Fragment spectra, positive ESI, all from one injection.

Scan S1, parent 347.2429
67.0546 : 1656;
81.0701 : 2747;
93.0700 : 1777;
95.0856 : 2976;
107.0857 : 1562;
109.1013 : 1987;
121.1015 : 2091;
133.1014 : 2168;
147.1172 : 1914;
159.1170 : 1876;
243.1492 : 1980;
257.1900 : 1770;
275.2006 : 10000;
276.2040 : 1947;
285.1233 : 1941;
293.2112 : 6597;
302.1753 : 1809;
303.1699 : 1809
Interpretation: C18H35O6+; most likely C18H34O6 as [M+H]+. No structure assigned. Class: Fatty Acyls. RT 222 s.
Assigned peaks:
  67.0546 = C5H7+
  81.0701 = C6H9+
  93.0700 = C7H9+
  95.0856 = C7H11+
  107.0857 = C8H11+
  109.1013 = C8H13+
  121.1015 = C9H13+
  133.1014 = C10H13+
  147.1172 = C11H15+
  159.1170 = C12H15+
  257.1900 = C18H25O+
  275.2006 = C18H27O2+
  293.2112 = C18H29O3+
Candidates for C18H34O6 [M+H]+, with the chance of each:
  Phloionic acid, O=C(O)CCCCCCCC(O)C(O)CCCCCCCC(=O)O, p=0.30
  none of these, p=0.70

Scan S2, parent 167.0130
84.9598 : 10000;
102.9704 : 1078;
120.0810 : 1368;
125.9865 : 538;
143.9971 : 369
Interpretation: Reads as calcium adduct ion (CaC5H7N2O2+). RT 222 s.

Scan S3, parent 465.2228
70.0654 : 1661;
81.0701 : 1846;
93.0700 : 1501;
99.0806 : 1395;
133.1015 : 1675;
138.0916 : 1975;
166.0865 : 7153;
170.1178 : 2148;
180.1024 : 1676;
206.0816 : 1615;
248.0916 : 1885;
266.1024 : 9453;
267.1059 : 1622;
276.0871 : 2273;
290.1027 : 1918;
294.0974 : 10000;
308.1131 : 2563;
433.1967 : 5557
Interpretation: Precursor loses CH4O to 433.1967. Fragments with one fitting formula: 170.1178 C9H16NO2+, 138.0916 C8H12NO+, 133.1015 C10H13+, 99.0806 C6H11O+, 93.0700 C7H9+, 81.0701 C6H9+, 70.0654 C4H8N+. Formula candidates: C23H33N2O8+ (96% of fragment height). RT 223 s.

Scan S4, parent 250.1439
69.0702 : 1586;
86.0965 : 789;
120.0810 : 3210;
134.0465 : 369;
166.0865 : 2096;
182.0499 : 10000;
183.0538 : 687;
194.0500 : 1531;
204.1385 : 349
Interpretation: Composition C14H20NO3+; not identified further. This scan alone may not settle the call. RT 223 s.

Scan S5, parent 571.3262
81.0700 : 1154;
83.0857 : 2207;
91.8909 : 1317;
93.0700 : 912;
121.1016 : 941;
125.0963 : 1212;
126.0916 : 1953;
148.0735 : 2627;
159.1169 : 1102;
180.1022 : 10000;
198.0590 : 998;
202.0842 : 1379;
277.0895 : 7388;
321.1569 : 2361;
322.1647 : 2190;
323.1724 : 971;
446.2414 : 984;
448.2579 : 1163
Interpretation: Fragments with one fitting formula: 159.1169 C12H15+, 126.0916 C7H12NO+, 125.0963 C8H13O+, 121.1016 C9H13+, 93.0700 C7H9+, 83.0857 C6H11+, 81.0700 C6H9+. RT 224 s.

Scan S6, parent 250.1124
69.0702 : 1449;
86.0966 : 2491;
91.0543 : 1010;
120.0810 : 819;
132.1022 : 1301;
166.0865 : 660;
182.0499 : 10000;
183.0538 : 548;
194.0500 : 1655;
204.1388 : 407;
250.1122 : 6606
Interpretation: [M+H]+ of C11H15N5S; best candidate, uncertain: N-(3-methylbut-2-enyl)-2-methylsulfanyl-7H-purin-6-amine, CSc1nc(NCC=C(C)C)c2[nH]cnc2n1. RT 225 s.
Assigned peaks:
  69.0702 = C5H9+
  86.0966 = C5H12N+
  91.0543 = C7H7+
  120.0810 = C8H10N+
  182.0499 = C6H8N5S+
  194.0500 = C7H8N5S+
  250.1122 = C11H16N5S+ (precursor)
Candidates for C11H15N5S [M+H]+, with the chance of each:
  N-(3-methylbut-2-enyl)-2-methylsulfanyl-7H-purin-6-amine, CSc1nc(NCC=C(C)C)c2[nH]cnc2n1, p=0.58
  none of these, p=0.42

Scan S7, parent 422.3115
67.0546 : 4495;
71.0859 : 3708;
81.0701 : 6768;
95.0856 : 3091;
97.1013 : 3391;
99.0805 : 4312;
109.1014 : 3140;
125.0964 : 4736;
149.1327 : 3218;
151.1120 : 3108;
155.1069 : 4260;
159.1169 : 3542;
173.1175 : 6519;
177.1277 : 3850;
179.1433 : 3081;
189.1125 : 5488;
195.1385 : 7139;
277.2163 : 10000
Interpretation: Probably MG 18:1;O3, C21H40O7, as [M+NH4]+. RT 226 s.
Assigned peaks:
  67.0546 = C5H7+
  71.0859 = C5H11+
  81.0701 = C6H9+
  95.0856 = C7H11+
  97.1013 = C7H13+
  99.0805 = C6H11O+
  109.1014 = C8H13+
  125.0964 = C8H13O+
  149.1327 = C11H17+
  151.1120 = C10H15O+
  155.1069 = C9H15O2+
  159.1169 = C12H15+
  173.1175 = C9H17O3+
  177.1277 = C12H17O+
  179.1433 = C12H19O+
  189.1125 = C9H17O4+
  195.1385 = C12H19O2+
  277.2163 = C18H29O2+

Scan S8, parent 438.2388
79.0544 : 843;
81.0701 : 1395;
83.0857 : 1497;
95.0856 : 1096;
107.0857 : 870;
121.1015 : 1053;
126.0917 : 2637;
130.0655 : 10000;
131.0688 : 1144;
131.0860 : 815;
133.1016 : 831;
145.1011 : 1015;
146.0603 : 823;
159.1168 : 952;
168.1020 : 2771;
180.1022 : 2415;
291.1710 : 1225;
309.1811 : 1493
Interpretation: Best ion formula, uncertain: C25H32N3O4+. RT 226 s.
Assigned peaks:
  79.0544 = C6H7+
  81.0701 = C6H9+
  83.0857 = C6H11+
  95.0856 = C7H11+
  107.0857 = C8H11+
  121.1015 = C9H13+
  126.0917 = C7H12NO+
  130.0655 = C9H8N+
  131.0860 = C10H11+
  133.1016 = C10H13+
  145.1011 = C11H13+
  146.0603 = C9H8NO+
  159.1168 = C12H15+
  168.1020 = C9H14NO2+
  180.1022 = C10H14NO2+
  291.1710 = C16H23N2O3+
  309.1811 = C16H25N2O4+
Candidates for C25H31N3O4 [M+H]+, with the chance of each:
  CC(C)N(CC(O)COc1cccc2[nH]ccc12)CC(O)COc1cccc2[nH]ccc12, p=0.19
  none of these, p=0.81

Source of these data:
Source: Homo sapiens
Instrument: Q Exactive
Preparation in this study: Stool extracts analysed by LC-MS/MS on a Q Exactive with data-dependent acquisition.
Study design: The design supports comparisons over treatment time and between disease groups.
This injection: time: week 14; material: feces; clinical group: ulcerative colitis
Project: Untargeted Metabolomics Samples UCSD
